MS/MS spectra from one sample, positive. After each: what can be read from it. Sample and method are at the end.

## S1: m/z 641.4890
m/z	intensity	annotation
85.1019	12	C6H13+
87.0457	7	C4H7O2+
89.0599	84	C4H9O2+
90.0598	6
113.1333	10	C8H17+
125.1312	8	C9H17+
133.0855	82	C6H13O3+
134.0890	10
154.0833	6
177.1126	39	C8H17O4+
183.2128	19	C13H27+
210.1245	6
221.1393	7	C10H21O5+
325.1997	100	C18H29O5+
326.2055	14
337.1075	69
338.1084	15
343.2277	16	C22H31O3+
355.2908	7
575.4218	26	C31H59O9+ (loss of C2H10O2)
576.4247	11
592.3882	8
638.4189	16
639.3345	8
639.4302	15
641.4866	7	precursor
Identity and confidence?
C33H69O11+; most likely C33H68O11 as [M+H]+. No structure assigned. Class: Organooxygen compounds. This scan alone may not settle the call. Estimated probability 0.84. Observed at 7.4 min.
Candidates for C33H68O11 [M+H]+, with the chance of each: C13-Alcohol-10-ethoxylate, CCCCCCCCCCCCCOCCOCCOCCOCCOCCOCCOCCOCCOCCOCCO: 0.27 | none of these: 0.73

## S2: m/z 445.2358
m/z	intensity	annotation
159.0185	5	C4H9NaO3P+
177.0295	3
179.0684	23	C8H12NaO3+
180.0717	2
231.0406	2
259.0356	19	C8H13NaO6P+ (loss of C12H26O)
277.0469	3
287.1036	6	C11H21NaO5P+ (loss of C9H18O2)
315.0989	23	C12H21NaO6P+ (loss of C8H18O)
316.1021	3
333.1093	13	C12H23NaO7P+ (loss of C8H16)
343.1669	6
345.1828	2
371.1610	5	C16H29NaO6P+ (loss of C4H10O)
389.1727	26	C16H31NaO7P+ (loss of C4H8)
390.1754	5
443.3373	100
445.2352	56	precursor
Which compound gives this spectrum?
Best ion formula, uncertain: C20H39NaO7P+. This scan alone may not settle the call. Estimated probability 0.74. Observed at 7.5 min.
Candidates for C20H39O7P [M+Na]+, with the chance of each: dibutyl 2-dibutoxyphosphorylbutanedioate, CCCCOC(=O)CC(C(=O)OCCCC)P(=O)(OCCCC)OCCCC: 0.34 | CC(C)COC(=O)CC(C(=O)OCC(C)C)P(=O)(OCC(C)C)OCC(C)C (in silico): 0.04 | none of these: 0.62

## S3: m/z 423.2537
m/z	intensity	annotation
134.9842	22	C3H4O4P+
152.9950	25	C3H6O5P+
162.9796	36	C4H4O5P+
180.9901	100	C4H6O6P+
181.9937	4
199.0008	5
237.0537	4
What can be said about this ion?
[M+H]+ of C20H39O7P; best candidate, uncertain: dibutyl 2-dibutoxyphosphorylbutanedioate, CCCCOC(=O)CC(C(=O)OCCCC)P(=O)(OCCCC)OCCCC. Class: Organic phosphonic acids and derivatives. Estimated probability 0.64. Observed at 7.5 min.
Candidates for C20H39O7P [M+H]+, with the chance of each: dibutyl 2-dibutoxyphosphorylbutanedioate, CCCCOC(=O)CC(C(=O)OCCCC)P(=O)(OCCCC)OCCCC: 0.64 | none of these: 0.36

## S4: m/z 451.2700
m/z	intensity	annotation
135.1204	2
147.1134	3
215.1427	2	C15H19O+
229.1593	2	C16H21O+
395.2070	6	C21H31O7+ (loss of C4H8)
449.2924	3
451.2688	100	precursor
Identity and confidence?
[M+H]+ of C25H38O7; best candidate, uncertain: Laserpitin, CC=C(C)C(=O)OC1CC(C)(O)C(=O)C(OC(=O)C(C)=CC)C2(C)CCC(O)(C(C)C)C12. This scan alone may not settle the call. Estimated probability 0.64. Observed at 7.6 min.
Candidates for C25H38O7 [M+H]+, with the chance of each: Laserpitin, CC=C(C)C(=O)OC1CC(C)(O)C(=O)C(OC(=O)C(C)=CC)C2(C)CCC(O)(C(C)C)C12: 0.64 | none of these: 0.36

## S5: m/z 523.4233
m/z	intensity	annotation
85.1012	33	C6H13+
89.0590	68
133.0852	100
177.1124	32
483.3444	34
489.8409	41
521.3505	77
What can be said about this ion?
C28H59O8+; most likely C28H58O8 as [M+H]+. No structure assigned. Class: Organooxygen compounds. This scan alone may not settle the call. Estimated probability 0.78. Observed at 7.6 min.
Candidates for C28H58O8 [M+H]+, with the chance of each: CCCCCCCCCCCCCCOCCOCCOCCOCCOCCOCCOCCO: 0.36 | none of these: 0.64

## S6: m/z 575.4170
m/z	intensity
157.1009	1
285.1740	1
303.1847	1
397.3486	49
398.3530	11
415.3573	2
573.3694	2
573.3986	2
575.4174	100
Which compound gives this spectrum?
Best ion formula, uncertain: C29H60NaO9+. This ion alone may not settle the call. Estimated probability 0.63. Observed at 7.7 min.

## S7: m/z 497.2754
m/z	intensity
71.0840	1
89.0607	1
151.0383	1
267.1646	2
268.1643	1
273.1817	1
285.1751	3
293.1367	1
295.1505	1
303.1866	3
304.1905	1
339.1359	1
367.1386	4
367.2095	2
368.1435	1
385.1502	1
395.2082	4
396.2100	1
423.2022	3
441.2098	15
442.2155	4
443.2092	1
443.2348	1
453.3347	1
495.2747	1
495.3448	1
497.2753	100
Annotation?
The ion is C28H43NaO4P+. This ion alone may not settle the call. Observed at 7.7 min.

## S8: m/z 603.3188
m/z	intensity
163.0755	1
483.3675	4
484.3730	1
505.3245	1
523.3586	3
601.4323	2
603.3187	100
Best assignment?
Best ion formula, uncertain: C28H51NaO10P+. The selected precursor is its M+2 isotope peak. Observed at 7.7 min.

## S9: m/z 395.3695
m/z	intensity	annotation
81.0697	14	C6H9+
93.0683	16	C7H9+
95.0843	29	C7H11+
105.0699	18	C8H9+
107.0866	13	C8H11+
109.1007	18	C8H13+
121.1008	17	C9H13+
123.1171	20	C9H15+
131.0857	29	C10H11+
133.1010	48	C10H13+
135.1173	15	C10H15+
137.1327	13	C10H17+
143.0867	10	C11H11+
145.1005	84	C11H13+
147.1166	46	C11H15+
149.1308	11
151.1466	10	C11H19+
157.1010	37	C12H13+
159.1166	100	C12H15+
160.1203	11
161.1313	14	C12H17+
171.1180	11	C13H15+
173.1326	23	C13H17+
185.1327	19	C14H17+
199.1484	16	C15H19+ (loss of C14H28)
213.1626	16	C16H21+ (loss of C13H26)
241.1937	10	C18H25+ (loss of C11H22)
395.3692	85	precursor
Annotation?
Best ion formula, uncertain: C29H47+. Class: Steroids and steroid derivatives. Estimated probability 0.88. Observed at 7.7 min.
Candidates, with the chance of each: Ikshusterol, CCC(CCC(C)C1CCC2C3C(O)C=C4CC(O)CCC4(C)C3CCC12C)C(C)C as [M+H-2H2O]+: 0.19 | Stigmast-4-ene-3,6-diol, CCC(CCC(C)C1CCC2C3CC(O)C4=CC(O)CCC4(C)C3CCC12C)C(C)C as [M+H-2H2O]+: 0.04 | CCC(CCC(C)C1CCC2C3C=CC4=CC=CCC4(C)C3CCC12C)C(C)C as [M+H]+: 0.04 | none of these: 0.73

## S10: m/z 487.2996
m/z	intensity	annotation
137.0665	4
197.1363	2
263.0462	40	C13H12O4P+
264.0501	10
265.0606	3
319.1102	82	C17H20O4P+ (loss of C12H24)
320.1152	16
375.1745	100	C21H28O4P+ (loss of C8H16)
376.1779	36
377.1826	4
393.1833	3
431.2412	9
432.2441	6
469.3352	3
470.3319	4
485.1260	3
485.3451	14
Which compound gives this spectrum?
[M+H]+ of C29H43O4P; best candidate, uncertain: CC(C)(C)c1cc2c(c(C(C)(C)C)c1)OP(=O)(O)Oc1c(cc(C(C)(C)C)cc1C(C)(C)C)C2. Class: Organic phosphoric acids and derivatives. Estimated probability 0.57. Observed at 7.8 min.
Candidates for C29H43O4P [M+H]+, with the chance of each: CC(C)(C)c1cc2c(c(C(C)(C)C)c1)OP(=O)(O)Oc1c(cc(C(C)(C)C)cc1C(C)(C)C)C2: 0.57 | none of these: 0.43

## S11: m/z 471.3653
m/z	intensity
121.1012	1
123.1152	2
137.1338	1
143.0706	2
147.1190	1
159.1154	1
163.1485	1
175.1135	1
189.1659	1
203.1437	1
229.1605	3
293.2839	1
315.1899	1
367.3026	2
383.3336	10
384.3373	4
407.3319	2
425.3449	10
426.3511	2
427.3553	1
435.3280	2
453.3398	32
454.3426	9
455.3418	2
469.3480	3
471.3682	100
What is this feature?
Ranked ion formulas (unconfirmed): C28H47N4O2+ 0.14. Observed at 7.8 min.

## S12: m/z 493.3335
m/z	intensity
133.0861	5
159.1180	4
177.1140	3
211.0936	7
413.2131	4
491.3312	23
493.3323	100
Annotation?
Best ion formula, uncertain: C30H46NaO4+. This ion alone may not settle the call. Observed at 7.9 min.

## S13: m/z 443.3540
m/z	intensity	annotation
95.0849	4	C7H11+
107.0845	4	C8H11+
111.1168	3	C8H15+
121.1021	5	C9H13+
123.1160	6	C9H15+
133.1002	4	C10H13+
145.1029	5	C11H13+
147.1160	6	C11H15+
157.1021	5	C12H13+
173.0964	5	C12H13O+
173.1313	5	C13H17+
185.1329	5	C14H17+
191.1061	4	C12H15O2+
199.1480	5	C15H19+
201.1287	9	C14H17O+
225.1645	8	C17H21+
249.1646	4
267.1716	3
267.2080	3	C20H27+ (loss of C9H20O3)
285.1897	7
343.2969	4	C24H39O+ (loss of C5H8O2)
365.3201	8	C27H41+ (loss of C2H6O3)
379.3290	3
407.3319	7	C29H43O+ (loss of 2 H2O)
425.3437	7	C29H45O2+ (loss of H2O)
441.2281	14
441.3162	16
443.3535	100	precursor
Best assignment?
Best ion formula, uncertain: C29H47O3+. Estimated probability 0.79. Observed at 7.9 min.

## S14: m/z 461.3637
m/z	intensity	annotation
109.1022	23	C8H13+
121.1003	27	C9H13+
133.1023	29	C10H13+
137.1348	29
145.0995	42
147.1164	28	C11H15+
153.0938	34
155.0827	28
163.1484	22	C12H19+
185.1305	35
197.1295	41
199.1483	39	C15H19+
213.1630	31	C16H21+
233.0774	32
239.1773	29	C18H23+
243.1396	29	C16H19O2+
339.3043	23	C25H39+ (loss of C4H10O4)
379.3356	82	C28H43+ (loss of CH6O4)
380.3441	50
383.3116	39
425.3428	43	C29H45O2+ (loss of 2 H2O)
443.3526	22	C29H47O3+ (loss of H2O)
458.3604	100
459.2832	49
459.3513	36
What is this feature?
Best ion formula, uncertain: C29H49O4+. Class: Steroids and steroid derivatives. Estimated probability 0.83. Observed at 8.0 min.

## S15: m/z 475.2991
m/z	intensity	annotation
119.0853	5	C9H11+
175.0221	5
201.0903	3
229.1968	3
251.0471	100
252.0524	9
307.1119	84	C16H20O4P+ (loss of C12H24)
308.1158	20
309.1187	4
363.1738	78	C20H28O4P+ (loss of C8H16)
364.1762	20
365.1786	3
412.3322	6
419.2367	4	C24H36O4P+ (loss of C4H8)
455.3321	3
472.3636	20
473.3297	11
473.3760	8
Which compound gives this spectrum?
C28H44O4P+; most likely C28H43O4P as [M+H]+. No structure assigned. Class: Organic phosphoric acids and derivatives. Estimated probability 0.88. Observed at 8.0 min.
Candidates for C28H43O4P [M+H]+, with the chance of each: bis(2,4-ditert-butylphenyl) hydrogen phosphate, CC(C)(C)c1ccc(OP(=O)(O)Oc2ccc(C(C)(C)C)cc2C(C)(C)C)c(C(C)(C)C)c1: 0.30 | bis(2,6-ditert-butylphenyl) hydrogen phosphate, CC(C)(C)c1cccc(C(C)(C)C)c1OP(=O)(O)Oc1c(C(C)(C)C)cccc1C(C)(C)C: 0.07 | CC(C)(C)CC(C)(C)c1ccc(OP(=O)(O)Oc2ccc(C(C)(C)CC(C)(C)C)cc2)cc1: 0.04 | bis(3,5-ditert-butylphenyl) hydrogen phosphate, CC(C)(C)c1cc(OP(=O)(O)Oc2cc(C(C)(C)C)cc(C(C)(C)C)c2)cc(C(C)(C)C)c1: 0.03 | none of these: 0.56

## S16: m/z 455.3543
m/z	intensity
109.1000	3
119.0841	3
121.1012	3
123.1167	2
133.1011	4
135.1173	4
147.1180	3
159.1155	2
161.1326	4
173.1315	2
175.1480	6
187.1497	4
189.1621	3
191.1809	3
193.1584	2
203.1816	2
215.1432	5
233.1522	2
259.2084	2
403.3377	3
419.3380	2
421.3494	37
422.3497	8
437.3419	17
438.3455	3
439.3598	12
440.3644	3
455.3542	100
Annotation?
The ion is C30H47O3+. Observed at 8.0 min.

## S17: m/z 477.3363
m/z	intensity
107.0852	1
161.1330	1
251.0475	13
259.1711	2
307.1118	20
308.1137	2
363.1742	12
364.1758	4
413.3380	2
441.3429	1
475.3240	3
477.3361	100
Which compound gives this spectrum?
The ion is C30H46NaO3+. This ion alone may not settle the call. Observed at 8.0 min.

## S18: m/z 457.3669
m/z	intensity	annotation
123.1143	19
133.1016	20	C10H13+
135.0775	16
135.1151	20
147.1179	22	C11H15+
159.1176	19	C12H15+
161.1322	22	C12H17+
191.1813	18	C14H23+
197.1351	20	C15H17+
215.1456	28	C15H19O+
219.1754	17	C15H23O+
293.1328	23
421.3473	100	C30H45O+ (loss of 2 H2O)
422.3483	44
439.3557	40	C30H47O2+ (loss of H2O)
455.3028	17
455.3521	63
What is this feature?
Best ion formula, uncertain: C30H49O3+. Estimated probability 0.87. Observed at 8.1 min.

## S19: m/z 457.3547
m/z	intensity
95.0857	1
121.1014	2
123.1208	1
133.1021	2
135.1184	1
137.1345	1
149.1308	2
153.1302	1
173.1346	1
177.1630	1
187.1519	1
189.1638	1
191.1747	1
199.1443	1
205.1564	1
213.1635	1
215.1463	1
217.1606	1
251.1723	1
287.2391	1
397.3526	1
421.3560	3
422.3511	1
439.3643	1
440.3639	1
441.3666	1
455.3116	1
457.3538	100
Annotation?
Best ion formula, uncertain: C30H47O3+. The selected precursor is its M+2 isotope peak. Observed at 8.1 min.

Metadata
Source: Homo sapiens
MS platform: maXis
Clinical group: pregnant
Treatment: after probiotic supplement
Material: rectal swab
Method: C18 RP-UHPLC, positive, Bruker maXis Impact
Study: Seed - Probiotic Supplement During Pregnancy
